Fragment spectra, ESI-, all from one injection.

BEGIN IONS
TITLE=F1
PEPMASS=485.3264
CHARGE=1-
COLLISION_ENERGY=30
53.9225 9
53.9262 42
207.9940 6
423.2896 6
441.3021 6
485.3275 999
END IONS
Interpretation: Best ion formula, uncertain: C30H45O5-. Another ion of the same compound would help confirm this. Retention 304 s.

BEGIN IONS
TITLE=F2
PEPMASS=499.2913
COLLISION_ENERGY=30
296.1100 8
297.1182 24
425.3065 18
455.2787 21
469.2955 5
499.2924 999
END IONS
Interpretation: Best ion formula, uncertain: C26H43O9-. May be an in-source fragment. Retention 286 s.

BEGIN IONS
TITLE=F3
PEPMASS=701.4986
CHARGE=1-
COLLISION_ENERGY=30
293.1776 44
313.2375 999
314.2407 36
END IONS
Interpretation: Likely formula C42H70O8 ([M-H]-, ion C42H69O8-). (p = 0.86). Retention 306 s.
Ranked candidates for C42H70O8 [M-H]-: 0.15 CC(CCC(=O)O)C1CCC2C3C(O)CC4CC(OC(=O)CCCCCCCCCCCCCCCCC(=O)O)CCC4(C)C3CC(=O)C12C (in silico) | 0.85 none of these
Annotated peaks: 313.2375 = C18H33O4-

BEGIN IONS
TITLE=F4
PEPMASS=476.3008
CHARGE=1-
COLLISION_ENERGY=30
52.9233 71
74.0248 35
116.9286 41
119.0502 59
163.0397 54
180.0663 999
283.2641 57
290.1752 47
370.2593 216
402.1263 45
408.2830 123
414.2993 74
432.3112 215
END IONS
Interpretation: Mass differences fit CO2 to 432.3112. Candidate ion formulas, none certain: C27H42NO6- 0.75. The first would be C27H43NO6 as [M-H]-. Assuming C27H42NO6-: main product ions: 432.3112 C26H42NO4-, 370.2593 C20H36NO5-, 290.1752 C17H24NO3-, 283.2641 C18H35O2-, 180.0663 C9H10NO3-, 163.0397 C9H7O3-, 119.0502 C8H7O-. Retention 288 s.

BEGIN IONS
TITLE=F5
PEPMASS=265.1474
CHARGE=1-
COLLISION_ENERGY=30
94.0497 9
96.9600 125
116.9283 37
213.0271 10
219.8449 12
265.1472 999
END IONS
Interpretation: Best ion formula, uncertain: C12H25O4S-. Likely class: Organic sulfuric acids and derivatives. (p = 0.58). Retention 323 s.
Ranked candidates for C12H26O4S [M-H]-: 0.30 Dodecyl sulfate, CCCCCCCCCCCCOS(=O)(=O)O | 0.70 none of these
Annotated peaks: 96.9600 = HO4S- | 265.1472 = C12H25O4S- (precursor)

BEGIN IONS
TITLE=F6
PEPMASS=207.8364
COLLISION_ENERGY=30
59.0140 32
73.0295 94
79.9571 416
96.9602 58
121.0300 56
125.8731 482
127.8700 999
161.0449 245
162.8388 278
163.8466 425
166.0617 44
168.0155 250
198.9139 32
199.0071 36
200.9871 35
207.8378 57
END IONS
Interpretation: Reads as inorganic or metal-containing ion. (p = 0.80) The spectrum may be mixed. Retention 315 s.

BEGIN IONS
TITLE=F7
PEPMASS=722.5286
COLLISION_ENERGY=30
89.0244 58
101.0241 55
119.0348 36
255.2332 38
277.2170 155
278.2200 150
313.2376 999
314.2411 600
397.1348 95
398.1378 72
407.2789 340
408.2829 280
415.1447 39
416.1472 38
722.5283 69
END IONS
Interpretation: No confident match or formula. Retention 308 s.

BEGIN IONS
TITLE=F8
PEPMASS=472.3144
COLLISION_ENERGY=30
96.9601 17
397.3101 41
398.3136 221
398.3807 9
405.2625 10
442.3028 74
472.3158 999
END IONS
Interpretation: Best ion formula, uncertain: C29H43O5-. The selected precursor is its M+1 isotope peak. The spectrum may be mixed. Retention 300 s.

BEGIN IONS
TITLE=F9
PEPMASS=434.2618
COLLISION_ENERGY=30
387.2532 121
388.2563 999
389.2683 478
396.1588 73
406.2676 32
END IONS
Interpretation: Best ion formula, uncertain: C25H37O6-. The selected precursor is its M+1 isotope peak. Retention 305 s.

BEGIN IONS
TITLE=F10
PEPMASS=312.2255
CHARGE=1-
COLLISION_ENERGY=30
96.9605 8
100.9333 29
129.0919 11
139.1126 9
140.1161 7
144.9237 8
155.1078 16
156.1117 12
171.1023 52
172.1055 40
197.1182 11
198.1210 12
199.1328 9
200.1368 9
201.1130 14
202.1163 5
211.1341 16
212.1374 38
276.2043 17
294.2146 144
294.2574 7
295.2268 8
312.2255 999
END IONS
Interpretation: Ion formula C18H31O4-; adduct and structure open. The selected precursor is its M+1 isotope peak. Retention 320 s.

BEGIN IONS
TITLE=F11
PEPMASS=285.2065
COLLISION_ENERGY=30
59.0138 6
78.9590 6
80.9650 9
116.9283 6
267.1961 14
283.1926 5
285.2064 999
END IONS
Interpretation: Likely formula C16H30O4 ([M-H]-, ion C16H29O4-). Retention 289 s.

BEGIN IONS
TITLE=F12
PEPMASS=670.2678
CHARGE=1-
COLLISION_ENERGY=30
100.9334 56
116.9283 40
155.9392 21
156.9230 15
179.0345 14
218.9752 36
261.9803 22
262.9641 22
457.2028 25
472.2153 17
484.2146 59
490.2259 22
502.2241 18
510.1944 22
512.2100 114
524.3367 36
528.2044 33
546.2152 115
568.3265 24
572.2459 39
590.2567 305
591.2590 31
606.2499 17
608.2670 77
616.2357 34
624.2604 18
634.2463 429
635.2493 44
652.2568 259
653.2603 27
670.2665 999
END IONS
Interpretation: Mass differences fit H2O to 652.2568, 2 H2O to 634.2463. Candidate ion formulas, none certain: C26H44N3O17- 0.13. Retention 278 s.

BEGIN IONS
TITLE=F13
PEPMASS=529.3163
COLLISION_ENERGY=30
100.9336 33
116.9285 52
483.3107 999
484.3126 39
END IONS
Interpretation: Best ion formula, uncertain: C31H45O7-. Another ion of the same compound would help confirm this. (p = 0.81). Retention 317 s.
Annotated peaks: 483.3107 = C30H43O5-

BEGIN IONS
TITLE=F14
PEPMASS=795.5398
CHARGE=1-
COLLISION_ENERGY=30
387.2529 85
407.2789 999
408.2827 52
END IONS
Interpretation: Likely formula C48H76O9 ([M-H]-, ion C48H75O9-). Likely class: Steroids and steroid derivatives. (p = 0.82). Retention 306 s.
Ranked candidates for C48H76O9 [M-H]-: 0.12 CC(CCC(=O)O)C1CCC2C3C(O)CC4CC(OC(=O)CCC(C)C5CCC6C7C(O)CC8CC(O)CCC8(C)C7CC(O)C56C)CCC4(C)C3CC(=O)C12C (in silico) | 0.88 none of these
Annotated peaks: 387.2529 = C24H35O4- | 407.2789 = C24H39O5-

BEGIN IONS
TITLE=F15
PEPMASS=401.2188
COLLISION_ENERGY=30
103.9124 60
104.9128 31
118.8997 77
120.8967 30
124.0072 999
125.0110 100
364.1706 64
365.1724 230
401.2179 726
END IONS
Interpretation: Best ion formula, uncertain: C20H34NO5S-. Likely class: Fatty Acyls. The selected precursor is its M+1 isotope peak. (p = 0.76). Retention 321 s.

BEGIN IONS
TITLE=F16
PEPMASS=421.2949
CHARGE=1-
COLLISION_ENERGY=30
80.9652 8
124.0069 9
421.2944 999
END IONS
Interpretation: Best ion formula, uncertain: C25H41O5-. Another ion of the same compound would help confirm this. Retention 309 s.

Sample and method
Source: Mus musculus
Acquired on: Thermo Orbitrap Exploris 120
Study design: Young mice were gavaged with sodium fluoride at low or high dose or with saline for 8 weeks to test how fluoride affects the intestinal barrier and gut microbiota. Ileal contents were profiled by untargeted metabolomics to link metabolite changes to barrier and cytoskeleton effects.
Run details: time: 8 weeks; dose: 0 mg/kg; strain: C57BL/6J; extract: 80% methanol-water; material: ileal contents; treatment: saline control (gavage)
Dataset: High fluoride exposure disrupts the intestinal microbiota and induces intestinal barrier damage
